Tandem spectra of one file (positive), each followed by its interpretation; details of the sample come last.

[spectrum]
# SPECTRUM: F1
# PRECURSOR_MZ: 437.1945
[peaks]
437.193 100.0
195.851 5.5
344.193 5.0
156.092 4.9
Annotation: Ion formula probably C24H30NaO6+. Another ion of the same compound would help confirm this. Elutes at 13.6 min. CE 25.

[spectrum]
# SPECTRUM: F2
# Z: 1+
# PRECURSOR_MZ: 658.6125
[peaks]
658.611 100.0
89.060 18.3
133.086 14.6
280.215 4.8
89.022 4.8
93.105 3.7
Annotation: Tentatively the lipid Cer 41:1;O2 (C41H81NO3, [M+Na]+). Another ion of the same compound would help confirm this. (p = 0.67). Elutes at 13.6 min. CE 25.

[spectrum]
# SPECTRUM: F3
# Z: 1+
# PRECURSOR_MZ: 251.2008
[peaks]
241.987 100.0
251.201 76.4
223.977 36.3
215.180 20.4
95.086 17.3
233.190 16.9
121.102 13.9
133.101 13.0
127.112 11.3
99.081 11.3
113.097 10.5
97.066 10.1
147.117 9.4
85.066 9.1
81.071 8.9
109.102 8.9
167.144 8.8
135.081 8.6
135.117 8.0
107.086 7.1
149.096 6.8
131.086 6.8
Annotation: Ion formula C16H27O2+; adduct and structure open. Elutes at 13.7 min. CE 25.

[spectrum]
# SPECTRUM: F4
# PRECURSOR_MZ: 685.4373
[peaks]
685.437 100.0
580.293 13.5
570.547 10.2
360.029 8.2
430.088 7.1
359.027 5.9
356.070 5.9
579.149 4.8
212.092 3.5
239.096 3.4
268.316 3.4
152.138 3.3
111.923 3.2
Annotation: Ion formula C42H63NaO4P+; adduct and structure open. Another ion of the same compound would help confirm this. The spectrum may be mixed. Elutes at 13.7 min. CE 25.

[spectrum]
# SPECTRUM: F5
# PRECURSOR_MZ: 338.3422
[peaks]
338.342 100.0 = C22H44NO+ precursor
88.113 77.9 = C5H14N+
303.306 36.2 = C22H39+ loss of H2O + NH3
83.086 34.8 = C6H11+
97.102 26.8 = C7H13+
321.315 22.6
111.117 22.2 = C8H15+
95.086 21.9 = C7H11+
81.071 18.8 = C6H9+
135.117 16.5 = C10H15+
149.133 16.0 = C11H17+
128.107 14.8 = C7H14NO+
109.102 13.6 = C8H13+
121.102 13.3 = C9H13+
85.102 12.7 = C6H13+
114.092 12.0 = C6H12NO+
170.154 10.5 = C10H20NO+
100.076 9.6 = C5H10NO+
177.163 9.0
142.123 9.0 = C8H16NO+
86.061 8.9 = C4H8NO+
254.248 8.7
Annotation: Likely formula C22H43NO ([M+H]+, ion C22H44NO+). Likely class: Fatty Acyls. (p = 0.92). Elutes at 13.7 min. CE 25.

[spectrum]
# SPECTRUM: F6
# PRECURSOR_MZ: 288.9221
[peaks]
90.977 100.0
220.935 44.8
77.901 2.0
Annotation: Likely inorganic or metal-containing ion. A better scan would help confirm this. (p = 0.78). Elutes at 13.7 min. CE 25.

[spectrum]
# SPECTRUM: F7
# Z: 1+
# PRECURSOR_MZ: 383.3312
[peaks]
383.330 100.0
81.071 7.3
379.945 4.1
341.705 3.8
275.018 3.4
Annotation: Ion formula probably C27H43O+. Elutes at 13.7 min. CE 25.

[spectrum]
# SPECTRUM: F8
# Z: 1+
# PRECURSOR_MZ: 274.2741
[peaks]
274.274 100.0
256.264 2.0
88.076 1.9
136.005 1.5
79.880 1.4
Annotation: Ion formula C16H36NO2+; adduct and structure open. Elutes at 13.7 min. CE 25.

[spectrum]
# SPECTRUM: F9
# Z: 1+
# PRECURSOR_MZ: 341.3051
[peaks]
341.305 100.0 = C21H41O3+ precursor
95.086 14.4 = C7H11+
85.102 10.9 = C6H13+
109.102 8.9 = C8H13+
83.086 7.3 = C6H11+
81.071 7.2 = C6H9+
285.278 6.0
97.102 5.6 = C7H13+
111.117 4.6 = C8H15+
123.117 4.1 = C9H15+
299.257 3.8
260.842 3.4
153.855 3.0
299.968 3.0
133.928 2.9
Annotation: Probably MG 18:0, C21H42O4, as [M+H-H2O]+. (p = 0.87). Elutes at 13.7 min. CE 25.

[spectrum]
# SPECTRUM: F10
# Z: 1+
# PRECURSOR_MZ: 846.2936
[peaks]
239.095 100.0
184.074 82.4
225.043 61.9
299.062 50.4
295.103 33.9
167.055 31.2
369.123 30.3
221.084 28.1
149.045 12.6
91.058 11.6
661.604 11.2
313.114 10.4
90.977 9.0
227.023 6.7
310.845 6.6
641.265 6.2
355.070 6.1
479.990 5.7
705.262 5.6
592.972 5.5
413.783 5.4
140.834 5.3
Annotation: Likely siloxane background ion. (p = 0.95). Elutes at 13.7 min. CE 25.

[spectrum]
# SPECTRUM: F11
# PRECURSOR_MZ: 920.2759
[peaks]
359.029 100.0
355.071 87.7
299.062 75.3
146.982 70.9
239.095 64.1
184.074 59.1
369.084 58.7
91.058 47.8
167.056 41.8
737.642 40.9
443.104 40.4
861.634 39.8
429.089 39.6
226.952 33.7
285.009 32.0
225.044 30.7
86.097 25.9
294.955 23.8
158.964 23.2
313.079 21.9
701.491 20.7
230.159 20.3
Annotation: Likely siloxane background ion. (p = 0.95). Elutes at 13.7 min. CE 25.

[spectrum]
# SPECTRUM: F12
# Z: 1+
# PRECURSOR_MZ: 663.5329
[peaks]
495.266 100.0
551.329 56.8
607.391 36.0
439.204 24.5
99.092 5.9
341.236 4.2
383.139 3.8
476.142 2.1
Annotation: Ion formula C39H76KO5+; adduct and structure open. Another ion of the same compound would help confirm this. Much of the strong signal is not assigned to this ion. Elutes at 13.7 min. CE 25.

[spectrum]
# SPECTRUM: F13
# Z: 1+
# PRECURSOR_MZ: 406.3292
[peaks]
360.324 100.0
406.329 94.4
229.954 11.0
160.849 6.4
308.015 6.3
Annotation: Ion formula probably C23H45NNaO3+. Elutes at 13.8 min. CE 25.

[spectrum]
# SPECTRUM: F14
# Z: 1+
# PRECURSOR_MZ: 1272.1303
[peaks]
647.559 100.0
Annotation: Ion formula probably C78H152NaO10+. Another ion of the same compound would help confirm this. Much of the strong signal is not assigned to this ion. Elutes at 13.8 min. CE 25.

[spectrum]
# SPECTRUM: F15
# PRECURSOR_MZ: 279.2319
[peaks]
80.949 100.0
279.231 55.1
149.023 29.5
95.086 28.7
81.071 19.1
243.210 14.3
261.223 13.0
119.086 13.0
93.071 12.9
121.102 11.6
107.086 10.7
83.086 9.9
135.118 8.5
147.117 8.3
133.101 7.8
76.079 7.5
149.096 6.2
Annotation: Mass differences fit H2O to 261.223. Fragments with one fitting formula: 149.096 C10H13O+, 147.117 C11H15+, 135.118 C10H15+, 133.101 C10H13+, 121.102 C9H13+, 119.086 C9H11+, 107.086 C8H11+, 95.086 C7H11+, 93.071 C7H9+, 81.071 C6H9+. Elutes at 13.8 min. CE 25.

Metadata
Instrument: Thermo Q Exactive Orbitrap
Run type: pooled QC
Method: positive ion mode
This injection: chromatography: Reversed phase; ACQUITY UPLC CSH C18 (150 x 2.1mm,1.7um); material: Renal cancer cells (RCC4); sample source: Renal cancer cells (RCC4) Factor Value[Ion
Study: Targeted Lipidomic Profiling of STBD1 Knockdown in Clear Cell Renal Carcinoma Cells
